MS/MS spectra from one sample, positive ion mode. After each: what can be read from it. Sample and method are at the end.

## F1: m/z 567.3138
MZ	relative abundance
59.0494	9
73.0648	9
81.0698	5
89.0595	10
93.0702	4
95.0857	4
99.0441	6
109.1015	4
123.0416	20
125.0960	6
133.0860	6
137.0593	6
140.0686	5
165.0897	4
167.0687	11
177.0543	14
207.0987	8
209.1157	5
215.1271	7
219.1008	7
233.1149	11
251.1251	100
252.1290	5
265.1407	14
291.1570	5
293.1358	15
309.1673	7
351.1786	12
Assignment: Formula candidates: C28H48NaO10+ 0.25. Small ions: 89.0595 C4H9O2+, 73.0648 C4H9O+, 59.0494 C3H7O+. tR 5.0 min.

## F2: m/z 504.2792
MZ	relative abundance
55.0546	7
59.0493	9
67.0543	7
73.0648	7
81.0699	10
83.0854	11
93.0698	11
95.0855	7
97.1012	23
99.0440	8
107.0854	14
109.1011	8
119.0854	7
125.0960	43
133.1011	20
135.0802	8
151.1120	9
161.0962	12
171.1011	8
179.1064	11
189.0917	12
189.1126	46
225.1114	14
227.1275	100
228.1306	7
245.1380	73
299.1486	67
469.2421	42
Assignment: Ion C24H42NO10+, likely [M+NH4]+ of C24H38O10; structure open. This scan alone may not settle the call. Estimated probability 0.85. tR 5.0 min.

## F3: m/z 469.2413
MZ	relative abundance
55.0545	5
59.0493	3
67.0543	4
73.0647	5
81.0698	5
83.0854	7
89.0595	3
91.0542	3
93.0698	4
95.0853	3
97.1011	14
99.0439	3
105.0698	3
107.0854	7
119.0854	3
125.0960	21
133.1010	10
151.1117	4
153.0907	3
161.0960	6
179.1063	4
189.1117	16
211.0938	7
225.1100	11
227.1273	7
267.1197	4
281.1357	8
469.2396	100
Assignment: Ion formula probably C22H38NaO9+. tR 5.0 min.

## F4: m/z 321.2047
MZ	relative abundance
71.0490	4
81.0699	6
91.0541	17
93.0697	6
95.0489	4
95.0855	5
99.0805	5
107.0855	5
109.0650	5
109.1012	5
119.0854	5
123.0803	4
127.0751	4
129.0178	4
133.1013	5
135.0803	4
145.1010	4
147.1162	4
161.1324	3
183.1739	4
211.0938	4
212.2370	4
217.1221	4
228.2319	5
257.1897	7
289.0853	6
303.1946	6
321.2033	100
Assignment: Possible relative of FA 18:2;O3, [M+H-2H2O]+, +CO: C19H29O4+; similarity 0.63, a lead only. Formula candidates: C19H29O4+ 0.85. Precursor loses H2O to 303.1946, CH2O2 + H2O to 257.1897. Small ions: 93.0697 C7H9+, 91.0541 C7H7+, 81.0699 C6H9+. Possible markers: 91.0541 (benzyl or tropylium). tR 5.1 min.

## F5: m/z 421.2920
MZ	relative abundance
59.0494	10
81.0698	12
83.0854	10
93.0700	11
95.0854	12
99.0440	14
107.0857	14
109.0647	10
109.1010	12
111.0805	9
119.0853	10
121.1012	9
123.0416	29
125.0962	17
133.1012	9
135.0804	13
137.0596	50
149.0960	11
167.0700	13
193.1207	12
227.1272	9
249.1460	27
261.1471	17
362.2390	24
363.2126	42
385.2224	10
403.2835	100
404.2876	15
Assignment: Small ions: 125.0962 C8H13O+, 107.0857 C8H11+, 99.0440 C5H7O2+. tR 5.0 min.

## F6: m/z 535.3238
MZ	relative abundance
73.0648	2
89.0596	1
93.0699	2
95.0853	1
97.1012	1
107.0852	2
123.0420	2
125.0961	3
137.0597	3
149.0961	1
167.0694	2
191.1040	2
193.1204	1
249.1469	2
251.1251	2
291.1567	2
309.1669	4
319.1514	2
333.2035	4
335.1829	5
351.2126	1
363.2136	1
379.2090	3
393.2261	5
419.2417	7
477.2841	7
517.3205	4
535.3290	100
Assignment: Small ions: 137.0597 C8H9O2+, 125.0961 C8H13O+, 107.0852 C8H11+. tR 5.0 min.

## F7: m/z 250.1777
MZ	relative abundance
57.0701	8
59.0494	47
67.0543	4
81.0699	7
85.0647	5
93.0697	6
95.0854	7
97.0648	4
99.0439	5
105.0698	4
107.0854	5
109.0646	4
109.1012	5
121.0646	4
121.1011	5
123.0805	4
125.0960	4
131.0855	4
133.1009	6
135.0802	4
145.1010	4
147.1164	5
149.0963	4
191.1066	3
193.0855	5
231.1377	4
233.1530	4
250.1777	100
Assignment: Tentatively 13-aminotridec-8-enoic acid, NCCCCC=CCCCCCCC(=O)O or a related isomer (C13H25NO2, [M+Na]+). Likely class: Fatty Acyls. Another ion of the same compound would help confirm this. Estimated probability 0.61. tR 4.9 min.

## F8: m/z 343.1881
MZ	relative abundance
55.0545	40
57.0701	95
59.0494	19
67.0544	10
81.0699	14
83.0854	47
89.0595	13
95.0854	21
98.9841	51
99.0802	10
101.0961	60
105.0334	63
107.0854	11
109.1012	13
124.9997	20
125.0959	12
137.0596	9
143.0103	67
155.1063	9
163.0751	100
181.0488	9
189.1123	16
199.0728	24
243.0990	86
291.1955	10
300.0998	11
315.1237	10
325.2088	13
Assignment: Fragments: 243.0990 C8H20O6P+, 163.0751 C10H11O2+, 143.0103 C2H8O5P+, 57.0701 C4H9+. Tentatively bis(2-butoxyethyl) 2-hydroxyethyl phosphate, CCCCOCCOP(=O)(OCCO)OCCOCCCC or a related isomer (C14H31O7P, [M+H]+). Likely class: Organic phosphoric acids and derivatives. Estimated probability 0.52. tR 4.9 min.
Ranked candidates for C14H31O7P [M+H]+: 0.23 bis(2-butoxyethyl) 2-hydroxyethyl phosphate, CCCCOCCOP(=O)(OCCO)OCCOCCCC; 0.05 CCCCOCCOCCOP(=O)(O)OCCOCCCC (in silico); 0.72 none of these

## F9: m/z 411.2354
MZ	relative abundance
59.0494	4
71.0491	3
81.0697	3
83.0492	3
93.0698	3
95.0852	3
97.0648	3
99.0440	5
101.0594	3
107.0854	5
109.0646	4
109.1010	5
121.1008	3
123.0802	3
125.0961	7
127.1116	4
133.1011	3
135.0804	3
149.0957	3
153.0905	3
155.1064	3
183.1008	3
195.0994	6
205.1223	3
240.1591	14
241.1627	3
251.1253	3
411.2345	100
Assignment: Small ions: 125.0961 C8H13O+, 109.1010 C8H13+, 107.0854 C8H11+. tR 4.9 min.

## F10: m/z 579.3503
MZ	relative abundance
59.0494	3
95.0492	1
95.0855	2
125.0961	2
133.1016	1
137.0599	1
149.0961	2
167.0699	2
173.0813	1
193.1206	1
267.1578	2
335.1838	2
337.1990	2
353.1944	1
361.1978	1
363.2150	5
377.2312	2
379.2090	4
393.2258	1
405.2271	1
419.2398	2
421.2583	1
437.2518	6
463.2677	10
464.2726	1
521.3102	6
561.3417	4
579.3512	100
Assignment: Formula candidates: C30H52NaO9+ 0.79. If right, neutral C30H52O9, [M+Na]+. Small ions: 125.0961 C8H13O+, 95.0855 C7H11+, 59.0494 C3H7O+. tR 4.9 min.

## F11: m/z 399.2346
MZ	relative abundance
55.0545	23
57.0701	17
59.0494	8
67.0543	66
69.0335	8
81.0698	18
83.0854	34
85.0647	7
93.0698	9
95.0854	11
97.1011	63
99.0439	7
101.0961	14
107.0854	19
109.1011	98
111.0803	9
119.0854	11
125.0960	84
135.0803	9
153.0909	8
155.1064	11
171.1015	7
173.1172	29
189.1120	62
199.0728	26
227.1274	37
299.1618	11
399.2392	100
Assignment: Formula candidates: C19H36NaO7+ 0.14. Small ions: 125.0960 C8H13O+, 109.1011 C8H13+, 67.0543 C5H7+. tR 5.1 min.

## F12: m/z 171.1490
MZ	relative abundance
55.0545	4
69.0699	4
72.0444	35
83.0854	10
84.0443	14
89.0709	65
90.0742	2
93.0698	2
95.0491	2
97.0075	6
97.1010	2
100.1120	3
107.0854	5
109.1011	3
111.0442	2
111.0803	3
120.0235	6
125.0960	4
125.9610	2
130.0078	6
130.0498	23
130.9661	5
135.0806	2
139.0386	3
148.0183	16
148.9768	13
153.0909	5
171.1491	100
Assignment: Ion C9H19N2O+, likely [M+H]+ of C9H18N2O; structure open. Estimated probability 0.90. tR 5.1 min.
Ranked candidates for C9H18N2O [M+H]+: 0.14 3-Cyclohexyl-1,1-dimethylurea, CN(C)C(=O)NC1CCCCC1; 0.86 none of these

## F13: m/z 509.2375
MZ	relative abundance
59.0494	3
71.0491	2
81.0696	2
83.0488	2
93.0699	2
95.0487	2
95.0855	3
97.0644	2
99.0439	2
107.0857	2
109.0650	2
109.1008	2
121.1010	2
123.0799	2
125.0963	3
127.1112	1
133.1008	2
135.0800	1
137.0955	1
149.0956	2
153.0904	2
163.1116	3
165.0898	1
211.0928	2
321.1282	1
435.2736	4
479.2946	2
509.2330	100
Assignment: Small ions: 163.1116 C11H15O+, 125.0963 C8H13O+, 95.0855 C7H11+. tR 5.1 min.

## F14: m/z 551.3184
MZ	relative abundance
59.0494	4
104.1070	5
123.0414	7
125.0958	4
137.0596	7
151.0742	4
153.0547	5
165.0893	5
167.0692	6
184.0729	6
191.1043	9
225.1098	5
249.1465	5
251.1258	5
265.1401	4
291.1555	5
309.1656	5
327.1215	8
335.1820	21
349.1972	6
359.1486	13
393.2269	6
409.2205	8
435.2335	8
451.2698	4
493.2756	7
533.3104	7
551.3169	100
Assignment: Small ions: 153.0547 C8H9O3+, 104.1070 C5H14NO+, 59.0494 C3H7O+. Possible markers: 104.1070 (choline). tR 4.9 min.

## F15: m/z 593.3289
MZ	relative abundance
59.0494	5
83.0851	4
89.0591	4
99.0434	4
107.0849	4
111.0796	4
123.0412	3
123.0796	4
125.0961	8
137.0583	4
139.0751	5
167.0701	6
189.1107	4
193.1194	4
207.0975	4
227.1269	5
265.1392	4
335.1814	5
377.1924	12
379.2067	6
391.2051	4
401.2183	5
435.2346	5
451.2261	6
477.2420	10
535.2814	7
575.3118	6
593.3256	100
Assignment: Peaks explained: 377.1924 C19H30NaO6+, 125.0961 C8H13O+. Ion formula probably C30H50NaO10+. Estimated probability 0.60. tR 5.0 min.

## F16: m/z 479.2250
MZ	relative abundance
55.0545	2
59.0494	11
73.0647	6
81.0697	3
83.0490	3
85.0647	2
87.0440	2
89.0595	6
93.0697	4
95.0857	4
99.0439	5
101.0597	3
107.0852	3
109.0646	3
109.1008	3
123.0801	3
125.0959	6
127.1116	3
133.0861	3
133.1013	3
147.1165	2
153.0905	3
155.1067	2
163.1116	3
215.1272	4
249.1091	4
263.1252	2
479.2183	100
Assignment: Formula candidates: C23H36NaO9+ 0.29. Small ions: 89.0595 C4H9O2+, 73.0647 C4H9O+, 59.0494 C3H7O+. Possible markers: 89.0595 (polyethylene glycol unit). tR 5.0 min.

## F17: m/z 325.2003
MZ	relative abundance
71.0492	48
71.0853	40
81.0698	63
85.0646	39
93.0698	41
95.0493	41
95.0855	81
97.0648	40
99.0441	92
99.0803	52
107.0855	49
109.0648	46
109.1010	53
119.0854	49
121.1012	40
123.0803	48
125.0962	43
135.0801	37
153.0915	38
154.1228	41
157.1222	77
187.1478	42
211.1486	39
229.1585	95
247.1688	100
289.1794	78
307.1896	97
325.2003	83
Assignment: Ion C18H29O5+, likely [M+H]+ of C18H28O5; structure open. Estimated probability 0.84. tR 4.9 min.
Ranked candidates for C18H28O5 [M+H]+: 0.28 Hymeglusin, CC(=CC(=O)O)C=C(C)CC(C)CCCCC1OC(=O)C1CO; 0.05 CC1CCC2C3(C)C(C)COC3OC3OC4(C)CCC1C32OO4; 0.03 CC(=O)OC1OC2CC3(C)CCC4C(C)CCC(C1C)C24OO3; 0.64 none of these

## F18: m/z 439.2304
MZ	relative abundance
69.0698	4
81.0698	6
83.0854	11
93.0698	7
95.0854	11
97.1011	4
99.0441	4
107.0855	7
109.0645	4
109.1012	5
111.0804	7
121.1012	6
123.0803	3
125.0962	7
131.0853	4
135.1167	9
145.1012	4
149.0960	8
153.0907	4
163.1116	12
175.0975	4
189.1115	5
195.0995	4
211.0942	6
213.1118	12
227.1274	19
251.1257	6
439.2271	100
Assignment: Formula candidates: C21H36NaO8+ 0.20. Small ions: 163.1116 C11H15O+, 95.0854 C7H11+, 83.0854 C6H11+. tR 5.0 min.

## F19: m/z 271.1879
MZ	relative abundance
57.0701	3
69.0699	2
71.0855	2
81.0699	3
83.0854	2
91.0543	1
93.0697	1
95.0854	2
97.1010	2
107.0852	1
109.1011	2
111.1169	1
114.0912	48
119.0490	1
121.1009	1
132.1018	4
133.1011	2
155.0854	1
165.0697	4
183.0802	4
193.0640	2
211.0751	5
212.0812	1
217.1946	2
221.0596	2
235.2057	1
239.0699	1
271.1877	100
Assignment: Ion formula C13H28NaO4+; adduct and structure open. Another ion of the same compound would help confirm this. tR 4.9 min.

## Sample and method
Source given for the study: built environment
Instrument: Q Exactive
Surface location: floor_addIfOfficeOrLab
Method: C18 positive ESI Q Exactive Plus
Extract: 50% ethanol
Setting: office building
Material: cloth surface swab
Dataset: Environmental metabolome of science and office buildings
